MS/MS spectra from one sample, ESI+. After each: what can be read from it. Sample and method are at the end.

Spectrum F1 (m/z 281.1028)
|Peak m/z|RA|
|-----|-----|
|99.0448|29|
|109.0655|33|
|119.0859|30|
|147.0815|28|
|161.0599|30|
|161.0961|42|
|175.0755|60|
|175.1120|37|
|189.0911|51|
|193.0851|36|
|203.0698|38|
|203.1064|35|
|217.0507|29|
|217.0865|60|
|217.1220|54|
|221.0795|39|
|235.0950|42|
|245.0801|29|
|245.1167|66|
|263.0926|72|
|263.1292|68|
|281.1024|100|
Ion C14H17O6+, likely [M+H]+ of C14H16O6; structure open. This scan alone may not settle the call. Retention time: 3.1 min.
Annotated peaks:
- 99.0448 C5H7O2+
- 109.0655 C7H9O+
- 119.0859 C9H11+
- 147.0815 C10H11O+
- 161.0599 C10H9O2+
- 161.0961 C11H13O+
- 175.0755 C11H11O2+
- 175.1120 C12H15O+
- 189.0911 C12H13O2+
- 203.1064 C13H15O2+
- 217.0507 C12H9O4+
- 217.0865 C13H13O3+
- 263.0926 C14H15O5+
- 281.1024 C14H17O6+ (precursor)

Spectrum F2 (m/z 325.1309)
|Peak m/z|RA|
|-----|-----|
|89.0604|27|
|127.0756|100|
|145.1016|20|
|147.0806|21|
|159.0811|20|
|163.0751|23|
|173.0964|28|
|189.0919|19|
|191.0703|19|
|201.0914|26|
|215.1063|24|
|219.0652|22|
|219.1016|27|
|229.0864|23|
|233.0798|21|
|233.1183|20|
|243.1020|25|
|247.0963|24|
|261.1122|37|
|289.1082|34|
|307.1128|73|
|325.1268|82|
By mass alone: 145.1016 C11H13+, 89.0604 C4H9O2+. Often a marker: 89.0604 (polyethylene glycol unit); isomers are possible. No formula scored well. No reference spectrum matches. Retention time: 3.1 min.

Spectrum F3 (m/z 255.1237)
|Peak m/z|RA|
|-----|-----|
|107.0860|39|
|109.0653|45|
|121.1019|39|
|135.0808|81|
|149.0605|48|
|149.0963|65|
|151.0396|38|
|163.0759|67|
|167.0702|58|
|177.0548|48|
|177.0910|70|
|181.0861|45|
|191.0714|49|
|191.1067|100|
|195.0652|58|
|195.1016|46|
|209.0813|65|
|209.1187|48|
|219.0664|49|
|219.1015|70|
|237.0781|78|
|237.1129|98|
Losses from the precursor: H2O to 237.1129, CH2O2 to 209.1187, C2H6O to 209.0813, C6H10O4 to 109.0653. Candidate ion formulas, none certain: C13H19O5+ (score 0.82, explains 90%). The first would be C13H18O5 as [M+H]+. Under C13H19O5+: peaks explained: 237.1129 C13H17O4+, 219.1015 C13H15O3+, 209.1187 C12H17O3+, 209.0813 C11H13O4+, 195.1016 C11H15O3+, 195.0652 C10H11O4+, 191.1067 C12H15O2+, 191.0714 C11H11O3+, 181.0861 C10H13O3+, 177.0910 C11H13O2+, 177.0548 C10H9O3+, 167.0702 C9H11O3+, 163.0759 C10H11O2+, 151.0396 C8H7O3+, 149.0963 C10H13O+, 149.0605 C9H9O2+, 135.0808 C9H11O+, 121.1019 C9H13+, 109.0653 C7H9O+, 107.0860 C8H11+. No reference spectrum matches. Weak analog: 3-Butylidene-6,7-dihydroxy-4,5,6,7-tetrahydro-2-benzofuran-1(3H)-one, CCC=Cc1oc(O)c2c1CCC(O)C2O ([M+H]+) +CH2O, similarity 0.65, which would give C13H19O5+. Retention time: 3.1 min.

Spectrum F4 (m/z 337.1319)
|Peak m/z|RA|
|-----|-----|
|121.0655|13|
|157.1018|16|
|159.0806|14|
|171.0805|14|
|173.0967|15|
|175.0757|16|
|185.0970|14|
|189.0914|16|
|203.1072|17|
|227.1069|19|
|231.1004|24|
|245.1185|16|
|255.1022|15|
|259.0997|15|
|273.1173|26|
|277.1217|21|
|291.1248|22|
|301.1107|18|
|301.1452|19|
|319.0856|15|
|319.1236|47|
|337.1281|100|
Losses from the precursor: 2 H2O to 301.1107, CH2O2 + H2O to 273.1173. By mass alone: 157.1018 C12H13+, 121.0655 C8H9O+. No formula scored well. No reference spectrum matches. Retention time: 3.2 min.

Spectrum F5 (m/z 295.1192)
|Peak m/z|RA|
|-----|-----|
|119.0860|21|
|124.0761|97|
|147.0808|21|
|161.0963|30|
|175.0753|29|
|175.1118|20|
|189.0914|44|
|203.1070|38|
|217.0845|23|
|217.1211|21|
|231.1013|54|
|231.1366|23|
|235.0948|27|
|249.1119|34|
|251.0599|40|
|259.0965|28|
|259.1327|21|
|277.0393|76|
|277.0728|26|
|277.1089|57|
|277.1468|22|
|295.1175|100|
Probably not a sample metabolite as such: calcium adduct ion, CaC12H24O4Na+. Retention time: 3.2 min.

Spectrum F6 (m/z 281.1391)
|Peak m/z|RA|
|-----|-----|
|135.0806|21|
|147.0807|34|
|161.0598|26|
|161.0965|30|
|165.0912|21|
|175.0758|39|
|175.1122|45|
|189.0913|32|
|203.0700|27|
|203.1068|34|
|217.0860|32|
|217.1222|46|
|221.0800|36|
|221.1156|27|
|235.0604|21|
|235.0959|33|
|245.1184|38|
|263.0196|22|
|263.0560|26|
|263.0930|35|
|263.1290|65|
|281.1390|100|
Ion C15H21O5+, likely [M+H]+ of C15H20O5; structure open. Retention time: 3.2 min.
Annotated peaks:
- 135.0806 C9H11O+
- 147.0807 C10H11O+
- 161.0598 C10H9O2+
- 161.0965 C11H13O+
- 165.0912 C10H13O2+
- 175.0758 C11H11O2+
- 175.1122 C12H15O+
- 189.0913 C12H13O2+
- 203.0700 C12H11O3+
- 203.1068 C13H15O2+
- 217.0860 C13H13O3+
- 217.1222 C14H17O2+
- 245.1184 C15H17O3+
- 263.1290 C15H19O4+
- 281.1390 C15H21O5+ (precursor)

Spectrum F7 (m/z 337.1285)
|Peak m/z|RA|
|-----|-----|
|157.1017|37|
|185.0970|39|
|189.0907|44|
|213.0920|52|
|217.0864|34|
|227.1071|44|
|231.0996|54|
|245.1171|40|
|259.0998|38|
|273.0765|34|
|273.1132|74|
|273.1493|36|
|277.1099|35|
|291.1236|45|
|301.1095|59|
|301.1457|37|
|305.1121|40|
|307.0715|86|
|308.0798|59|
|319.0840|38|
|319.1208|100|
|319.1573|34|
Losses from the precursor: 2 H2O to 301.1095, CH2O2 to 291.1236, CH2O2 + H2O to 273.1132. By mass alone: 157.1017 C12H13+. No formula scored well. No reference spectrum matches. Retention time: 3.2 min.

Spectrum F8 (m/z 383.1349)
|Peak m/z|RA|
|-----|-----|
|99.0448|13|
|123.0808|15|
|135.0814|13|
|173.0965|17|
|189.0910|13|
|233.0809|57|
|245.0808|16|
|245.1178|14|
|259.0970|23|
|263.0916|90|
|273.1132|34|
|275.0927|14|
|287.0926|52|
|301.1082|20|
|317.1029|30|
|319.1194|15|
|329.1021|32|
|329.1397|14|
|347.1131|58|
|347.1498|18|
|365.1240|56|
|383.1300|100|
Losses from the precursor: H2O to 365.1240, CH2O2 + H2O to 319.1194. Candidate ion formulas, none certain: C18H23O9+ (score 0.66, explains 92%). The first would be C18H22O9 as [M+H]+. Under C18H23O9+: assigned ions: 365.1240 C18H21O8+, 347.1131 C18H19O7+, 329.1021 C18H17O6+, 319.1194 C17H19O6+, 317.1029 C17H17O6+, 301.1082 C17H17O5+, 287.0926 C16H15O5+, 275.0927 C15H15O5+, 273.1132 C16H17O4+, 263.0916 C14H15O5+, 259.0970 C15H15O4+, 245.1178 C15H17O3+, 245.0808 C14H13O4+, 233.0809 C13H13O4+, 189.0910 C12H13O2+, 173.0965 C12H13O+, 135.0814 C9H11O+, 123.0808 C8H11O+, 99.0448 C5H7O2+. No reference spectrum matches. Retention time: 3.2 min.

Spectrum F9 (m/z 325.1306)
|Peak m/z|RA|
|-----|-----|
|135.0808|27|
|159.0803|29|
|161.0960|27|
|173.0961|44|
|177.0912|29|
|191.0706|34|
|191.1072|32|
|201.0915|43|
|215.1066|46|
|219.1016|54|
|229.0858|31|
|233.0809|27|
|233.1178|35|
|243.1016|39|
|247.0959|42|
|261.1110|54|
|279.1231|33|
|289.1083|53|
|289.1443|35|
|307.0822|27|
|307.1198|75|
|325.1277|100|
Ion C16H21O7+, likely [M+H]+ of C16H20O7; structure open. Retention time: 3.2 min.
Annotated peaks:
- 135.0808 C9H11O+
- 159.0803 C11H11O+
- 161.0960 C11H13O+
- 173.0961 C12H13O+
- 177.0912 C11H13O2+
- 191.0706 C11H11O3+
- 191.1072 C12H15O2+
- 201.0915 C13H13O2+
- 215.1066 C14H15O2+
- 219.1016 C13H15O3+
- 229.0858 C14H13O3+
- 233.0809 C13H13O4+
- 233.1178 C14H17O3+
- 243.1016 C15H15O3+
- 279.1231 C15H19O5+
- 289.1083 C16H17O5+
- 307.1198 C16H19O6+
- 325.1277 C16H21O7+ (precursor)

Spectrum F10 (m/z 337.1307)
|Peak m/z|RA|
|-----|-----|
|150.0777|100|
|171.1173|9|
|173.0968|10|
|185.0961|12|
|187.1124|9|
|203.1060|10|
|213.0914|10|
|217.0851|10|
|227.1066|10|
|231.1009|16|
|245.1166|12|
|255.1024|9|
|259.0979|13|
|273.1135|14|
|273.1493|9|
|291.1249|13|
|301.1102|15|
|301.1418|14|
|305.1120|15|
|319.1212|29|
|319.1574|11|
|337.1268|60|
Probably not a sample metabolite as such: calcium adduct ion, CaC14H26O5Na+. Retention time: 3.3 min.

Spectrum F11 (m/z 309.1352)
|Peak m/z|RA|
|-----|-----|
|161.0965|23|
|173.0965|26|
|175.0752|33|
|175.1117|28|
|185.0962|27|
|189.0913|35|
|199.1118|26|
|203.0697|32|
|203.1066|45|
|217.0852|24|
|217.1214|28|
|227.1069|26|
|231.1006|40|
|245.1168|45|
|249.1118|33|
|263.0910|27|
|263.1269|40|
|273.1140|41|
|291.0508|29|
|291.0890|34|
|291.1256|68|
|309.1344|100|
Ion C16H21O6+, likely [M+H]+ of C16H20O6; structure open. Retention time: 3.3 min.
Annotated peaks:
- 161.0965 C11H13O+
- 173.0965 C12H13O+
- 175.0752 C11H11O2+
- 175.1117 C12H15O+
- 185.0962 C13H13O+
- 189.0913 C12H13O2+
- 199.1118 C14H15O+
- 203.1066 C13H15O2+
- 227.1069 C15H15O2+
- 245.1168 C15H17O3+
- 249.1118 C14H17O4+
- 263.0910 C14H15O5+
- 273.1140 C16H17O4+
- 309.1344 C16H21O6+ (precursor)

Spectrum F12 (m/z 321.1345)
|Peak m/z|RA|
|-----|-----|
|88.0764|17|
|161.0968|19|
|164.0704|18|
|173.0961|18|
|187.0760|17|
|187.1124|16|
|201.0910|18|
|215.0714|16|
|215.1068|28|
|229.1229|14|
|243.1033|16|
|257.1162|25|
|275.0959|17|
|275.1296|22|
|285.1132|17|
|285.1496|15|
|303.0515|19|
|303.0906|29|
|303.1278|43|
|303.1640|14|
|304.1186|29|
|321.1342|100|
Best ion formula, uncertain: C17H21O6+. Retention time: 3.3 min.
Annotated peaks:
- 161.0968 C11H13O+
- 173.0961 C12H13O+
- 187.0760 C12H11O2+
- 187.1124 C13H15O+
- 201.0910 C13H13O2+
- 215.0714 C13H11O3+
- 215.1068 C14H15O2+
- 229.1229 C15H17O2+
- 243.1033 C15H15O3+
- 275.1296 C16H19O4+
- 285.1132 C17H17O4+
- 321.1342 C17H21O6+ (precursor)
Possible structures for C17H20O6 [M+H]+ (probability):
- PR toxin, CC(=O)OC1C2OC2C2=CC(=O)C3(CC2(C)C1C)OC3(C)C=O (0.26)
- none of these (0.74)

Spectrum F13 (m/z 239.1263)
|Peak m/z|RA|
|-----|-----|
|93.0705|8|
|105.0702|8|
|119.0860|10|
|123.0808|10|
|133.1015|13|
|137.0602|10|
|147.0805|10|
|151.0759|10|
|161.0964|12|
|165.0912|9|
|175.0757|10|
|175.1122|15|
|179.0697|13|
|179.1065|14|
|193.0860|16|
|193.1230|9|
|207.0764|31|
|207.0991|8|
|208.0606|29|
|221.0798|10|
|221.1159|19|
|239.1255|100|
Best ion formula, uncertain: C11H20NaO4+. The call may need more than this one scan. Retention time: 3.3 min.
Annotated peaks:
- 93.0705 C7H9+
- 105.0702 C8H9+
- 119.0860 C9H11+
- 123.0808 C8H11O+
- 133.1015 C10H13+
- 137.0602 C8H9O2+
- 147.0805 C10H11O+
- 151.0759 C9H11O2+
- 161.0964 C11H13O+
- 165.0912 C10H13O2+
- 179.1065 C11H15O2+
- 207.0991 C10H16NaO3+
- 221.1159 C11H18NaO3+
- 239.1255 C11H20NaO4+ (precursor)

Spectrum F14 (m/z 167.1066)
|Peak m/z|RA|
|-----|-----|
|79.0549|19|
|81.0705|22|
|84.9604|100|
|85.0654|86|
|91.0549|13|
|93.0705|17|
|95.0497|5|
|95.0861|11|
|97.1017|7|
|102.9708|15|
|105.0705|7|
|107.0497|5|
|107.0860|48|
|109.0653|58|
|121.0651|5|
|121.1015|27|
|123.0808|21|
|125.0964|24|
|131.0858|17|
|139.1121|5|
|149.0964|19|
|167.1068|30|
Ion C10H15O2+, likely [M+H]+ of C10H14O2; structure open. Retention time: 3.3 min.
Annotated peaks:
- 79.0549 C6H7+
- 81.0705 C6H9+
- 85.0654 C5H9O+
- 91.0549 C7H7+
- 93.0705 C7H9+
- 95.0497 C6H7O+
- 95.0861 C7H11+
- 97.1017 C7H13+
- 105.0705 C8H9+
- 107.0497 C7H7O+
- 107.0860 C8H11+
- 109.0653 C7H9O+
- 121.0651 C8H9O+
- 121.1015 C9H13+
- 123.0808 C8H11O+
- 125.0964 C8H13O+
- 131.0858 C10H11+
- 139.1121 C9H15O+
- 149.0964 C10H13O+
- 167.1068 C10H15O2+ (precursor)

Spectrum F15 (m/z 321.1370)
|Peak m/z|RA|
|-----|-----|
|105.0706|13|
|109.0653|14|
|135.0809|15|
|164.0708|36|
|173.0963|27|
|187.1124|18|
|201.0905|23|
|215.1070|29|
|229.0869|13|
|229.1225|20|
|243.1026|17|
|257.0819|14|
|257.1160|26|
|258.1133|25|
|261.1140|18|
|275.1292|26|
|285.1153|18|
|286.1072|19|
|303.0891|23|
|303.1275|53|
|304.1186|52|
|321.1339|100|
Losses from the precursor: H2O to 303.1275. By mass alone: 135.0809 C9H11O+, 109.0653 C7H9O+, 105.0706 C8H9+. No formula scored well. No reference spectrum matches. Retention time: 3.3 min.

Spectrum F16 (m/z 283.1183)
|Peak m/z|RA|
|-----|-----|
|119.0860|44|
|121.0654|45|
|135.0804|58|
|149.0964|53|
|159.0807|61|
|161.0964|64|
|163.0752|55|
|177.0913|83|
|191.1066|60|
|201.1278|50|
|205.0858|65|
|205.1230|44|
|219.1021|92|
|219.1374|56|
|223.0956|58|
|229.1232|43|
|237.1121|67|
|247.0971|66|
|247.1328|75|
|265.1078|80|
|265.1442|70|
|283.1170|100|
[M+H]+ of C14H18O6; a weak lead is CC1CCC2C(=O)C(=O)OC3OC4(C)CCC1C32OO4 or something close to it. Retention time: 3.3 min.
Annotated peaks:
- 119.0860 C9H11+
- 121.0654 C8H9O+
- 135.0804 C9H11O+
- 149.0964 C10H13O+
- 159.0807 C11H11O+
- 161.0964 C11H13O+
- 163.0752 C10H11O2+
- 177.0913 C11H13O2+
- 191.1066 C12H15O2+
- 205.0858 C12H13O3+
- 205.1230 C13H17O2+
- 219.1021 C13H15O3+
- 237.1121 C13H17O4+
- 247.0971 C14H15O4+
- 265.1078 C14H17O5+
- 283.1170 C14H19O6+ (precursor)
Possible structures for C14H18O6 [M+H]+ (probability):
- CC1CCC2C(=O)C(=O)OC3OC4(C)CCC1C32OO4 (0.21)
- none of these (0.79)

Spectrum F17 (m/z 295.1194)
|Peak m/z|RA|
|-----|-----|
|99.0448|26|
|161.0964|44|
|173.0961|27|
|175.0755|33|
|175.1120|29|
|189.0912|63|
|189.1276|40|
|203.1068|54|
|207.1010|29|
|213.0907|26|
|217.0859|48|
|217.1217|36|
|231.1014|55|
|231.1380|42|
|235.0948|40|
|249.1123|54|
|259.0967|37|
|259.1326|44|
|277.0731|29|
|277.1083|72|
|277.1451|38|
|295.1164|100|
Ion C15H19O6+, likely [M+H]+ of C15H18O6; structure open. Retention time: 3.3 min.
Annotated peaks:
- 99.0448 C5H7O2+
- 161.0964 C11H13O+
- 173.0961 C12H13O+
- 175.0755 C11H11O2+
- 175.1120 C12H15O+
- 189.0912 C12H13O2+
- 189.1276 C13H17O+
- 203.1068 C13H15O2+
- 213.0907 C14H13O2+
- 217.0859 C13H13O3+
- 231.1014 C14H15O3+
- 249.1123 C14H17O4+
- 259.0967 C15H15O4+
- 277.1083 C15H17O5+
- 295.1164 C15H19O6+ (precursor)
Possible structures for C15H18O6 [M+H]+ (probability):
- Merrilactone A, CC12OC3C4(C)C(=O)OCC4(C)C4(CC1O)OC(=O)CC324 (0.10)
- none of these (0.90)

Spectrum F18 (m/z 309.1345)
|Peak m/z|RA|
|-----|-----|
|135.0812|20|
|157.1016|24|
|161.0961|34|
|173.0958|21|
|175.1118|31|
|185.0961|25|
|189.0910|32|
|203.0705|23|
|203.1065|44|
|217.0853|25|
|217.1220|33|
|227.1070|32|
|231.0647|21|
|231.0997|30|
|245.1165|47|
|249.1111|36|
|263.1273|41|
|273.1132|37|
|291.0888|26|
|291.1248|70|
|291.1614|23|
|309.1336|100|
Ion C16H21O6+, likely [M+H]+ of C16H20O6; structure open. Retention time: 3.3 min.
Annotated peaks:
- 135.0812 C9H11O+
- 157.1016 C12H13+
- 161.0961 C11H13O+
- 173.0958 C12H13O+
- 175.1118 C12H15O+
- 185.0961 C13H13O+
- 189.0910 C12H13O2+
- 203.0705 C12H11O3+
- 203.1065 C13H15O2+
- 217.1220 C14H17O2+
- 227.1070 C15H15O2+
- 231.0647 C13H11O4+
- 263.1273 C15H19O4+
- 273.1132 C16H17O4+
- 291.1248 C16H19O5+
- 309.1336 C16H21O6+ (precursor)

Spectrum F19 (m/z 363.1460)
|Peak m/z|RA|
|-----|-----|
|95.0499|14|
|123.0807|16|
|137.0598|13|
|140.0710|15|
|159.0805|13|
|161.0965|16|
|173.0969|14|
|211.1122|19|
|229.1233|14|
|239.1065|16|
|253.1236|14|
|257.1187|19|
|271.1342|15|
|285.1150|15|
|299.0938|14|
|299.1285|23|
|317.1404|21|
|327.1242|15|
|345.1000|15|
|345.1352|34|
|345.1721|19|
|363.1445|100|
Ion C19H23O7+, likely [M+H]+ of C19H22O7; structure open. This scan alone may not settle the call. Retention time: 3.3 min.
Annotated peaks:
- 95.0499 C6H7O+
- 123.0807 C8H11O+
- 137.0598 C8H9O2+
- 159.0805 C11H11O+
- 161.0965 C11H13O+
- 173.0969 C12H13O+
- 211.1122 C15H15O+
- 229.1233 C15H17O2+
- 239.1065 C16H15O2+
- 253.1236 C17H17O2+
- 257.1187 C16H17O3+
- 271.1342 C17H19O3+
- 299.0938 C17H15O5+
- 299.1285 C18H19O4+
- 317.1404 C18H21O5+
- 327.1242 C19H19O5+
- 345.1352 C19H21O6+
- 363.1445 C19H23O7+ (precursor)
Possible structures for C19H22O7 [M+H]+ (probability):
- Nagilactone C, CC(C)c1oc(=O)cc2c1C(O)C1OC(=O)C3(C)C(O)C4OC4C2(C)C13 (0.20)
- CC(CO)C1OC(=O)C=C2C3(C)CC4OC4C4(C)C(=O)OC(C34)C3OC213 (0.03)
- none of these (0.77)

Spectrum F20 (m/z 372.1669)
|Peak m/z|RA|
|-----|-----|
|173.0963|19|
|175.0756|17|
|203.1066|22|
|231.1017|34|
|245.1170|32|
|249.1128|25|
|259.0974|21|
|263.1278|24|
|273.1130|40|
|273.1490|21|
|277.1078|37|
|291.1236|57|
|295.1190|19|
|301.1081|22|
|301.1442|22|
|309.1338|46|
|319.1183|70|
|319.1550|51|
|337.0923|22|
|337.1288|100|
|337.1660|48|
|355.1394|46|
Probably not a sample metabolite as such: calcium adduct ion, CaC16H30NO6+. Retention time: 3.4 min.

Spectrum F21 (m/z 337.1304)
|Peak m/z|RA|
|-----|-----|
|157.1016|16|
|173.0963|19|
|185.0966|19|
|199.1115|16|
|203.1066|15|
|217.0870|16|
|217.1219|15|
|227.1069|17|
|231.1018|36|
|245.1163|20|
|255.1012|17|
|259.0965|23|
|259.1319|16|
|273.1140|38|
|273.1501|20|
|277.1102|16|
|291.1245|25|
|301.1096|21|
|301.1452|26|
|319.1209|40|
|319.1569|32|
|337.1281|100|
The ion is C17H21O7+. Retention time: 3.4 min.
Annotated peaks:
- 157.1016 C12H13+
- 173.0963 C12H13O+
- 185.0966 C13H13O+
- 199.1115 C14H15O+
- 203.1066 C13H15O2+
- 217.0870 C13H13O3+
- 217.1219 C14H17O2+
- 227.1069 C15H15O2+
- 231.1018 C14H15O3+
- 255.1012 C16H15O3+
- 259.0965 C15H15O4+
- 273.1140 C16H17O4+
- 291.1245 C16H19O5+
- 301.1096 C17H17O5+
- 337.1281 C17H21O7+ (precursor)

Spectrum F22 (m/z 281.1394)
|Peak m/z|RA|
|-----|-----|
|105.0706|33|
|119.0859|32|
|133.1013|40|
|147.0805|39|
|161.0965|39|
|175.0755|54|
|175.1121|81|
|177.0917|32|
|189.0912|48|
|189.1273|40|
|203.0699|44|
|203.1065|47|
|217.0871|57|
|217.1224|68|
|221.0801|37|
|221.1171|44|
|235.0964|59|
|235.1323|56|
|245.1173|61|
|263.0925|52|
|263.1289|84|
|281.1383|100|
Ion C15H21O5+, likely [M+H]+ of C15H20O5; structure open. Retention time: 3.4 min.
Annotated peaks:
- 105.0706 C8H9+
- 119.0859 C9H11+
- 133.1013 C10H13+
- 147.0805 C10H11O+
- 161.0965 C11H13O+
- 175.0755 C11H11O2+
- 175.1121 C12H15O+
- 177.0917 C11H13O2+
- 189.0912 C12H13O2+
- 189.1273 C13H17O+
- 203.0699 C12H11O3+
- 203.1065 C13H15O2+
- 217.0871 C13H13O3+
- 217.1224 C14H17O2+
- 221.1171 C13H17O3+
- 235.0964 C13H15O4+
- 245.1173 C15H17O3+
- 263.1289 C15H19O4+
- 281.1383 C15H21O5+ (precursor)

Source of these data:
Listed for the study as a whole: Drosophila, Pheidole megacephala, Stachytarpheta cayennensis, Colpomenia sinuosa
Mass spectrometer: Q Exactive
Run details: method: C18 reverse phase, positive mode, Q Exactive; latitude and longitude as deposited: 21.62 N, 158.01 W; material: seawater dissolved organic matter; extract: methanol (100%)
Dataset: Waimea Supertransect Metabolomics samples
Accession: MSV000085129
